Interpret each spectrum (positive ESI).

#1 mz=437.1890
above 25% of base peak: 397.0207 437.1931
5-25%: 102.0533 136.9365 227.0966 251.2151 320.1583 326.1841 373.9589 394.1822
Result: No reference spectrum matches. No confident formula. Mass differences fit HNCO to 394.1822. Low-mass fragments fit 102.0533 C4H8NO2+. RT 333 s.

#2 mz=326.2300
above 25% of base peak: 221.1104 309.2046 [C18H29O4+ loss of NH3]
5-25%: 161.0939 [C11H13O+] 175.1034 193.1134 197.1142 222.0986 253.1502 309.1685 310.1968
Result: Tentative composition C18H32NO4+. This scan alone may not settle the call. RT 355 s.

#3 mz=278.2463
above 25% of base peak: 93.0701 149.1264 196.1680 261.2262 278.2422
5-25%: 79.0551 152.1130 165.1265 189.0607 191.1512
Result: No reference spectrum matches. No confident formula. Low-mass fragments fit 79.0551 C6H7+. RT 385 s.

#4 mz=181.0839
above 25% of base peak: 107.0482 [C7H7O+ loss of C3H6O2] 108.0446 149.0607 [C9H9O2+ loss of CH4O]
5-25%: 107.0325 148.9721 155.1192
Result: Tentative composition C10H13O3+. RT 387 s.

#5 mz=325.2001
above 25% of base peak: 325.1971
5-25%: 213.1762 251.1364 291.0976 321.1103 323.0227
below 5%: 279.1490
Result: Composition C16H30NaO5+; not identified further. Another ion of the same compound would help confirm this. RT 404 s.

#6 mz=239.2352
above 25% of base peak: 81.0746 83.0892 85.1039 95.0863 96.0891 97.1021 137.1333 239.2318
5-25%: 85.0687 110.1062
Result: Composition C16H31O+; not identified further. This scan alone may not settle the call. RT 433 s.

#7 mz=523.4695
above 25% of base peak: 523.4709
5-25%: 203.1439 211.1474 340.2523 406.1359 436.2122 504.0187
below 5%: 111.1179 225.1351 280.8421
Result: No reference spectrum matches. No confident formula. Low-mass fragments fit 111.1179 C8H15+. RT 451 s.

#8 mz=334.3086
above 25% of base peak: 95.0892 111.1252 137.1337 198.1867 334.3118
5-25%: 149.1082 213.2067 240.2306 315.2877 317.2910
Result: Tentative composition C22H40NO+. RT 458 s.

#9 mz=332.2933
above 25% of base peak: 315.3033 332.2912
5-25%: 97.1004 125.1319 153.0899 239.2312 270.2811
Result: Composition C20H39NNaO+; not identified further. Another ion of the same compound would help confirm this. RT 473 s.

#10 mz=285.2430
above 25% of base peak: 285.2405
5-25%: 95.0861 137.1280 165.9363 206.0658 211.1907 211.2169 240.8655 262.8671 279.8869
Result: Tentative composition C17H33O3+. May be an in-source fragment. RT 537 s.

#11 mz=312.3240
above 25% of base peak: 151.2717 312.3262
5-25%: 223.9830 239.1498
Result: Tentative composition C20H42NO+. This scan alone may not settle the call. RT 541 s.

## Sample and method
Species: Staphylococcus capitis
Mass spectrometer: maXis
Preparation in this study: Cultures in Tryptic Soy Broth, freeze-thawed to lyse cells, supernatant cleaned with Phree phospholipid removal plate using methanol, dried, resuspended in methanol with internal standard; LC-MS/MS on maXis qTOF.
Run details: extract: methanol; medium: Tryptic Soy Broth; material: bacterial culture supernatant extract; setting: healthy human skin isolate
Project: Staphylococcus healthy skin isolates
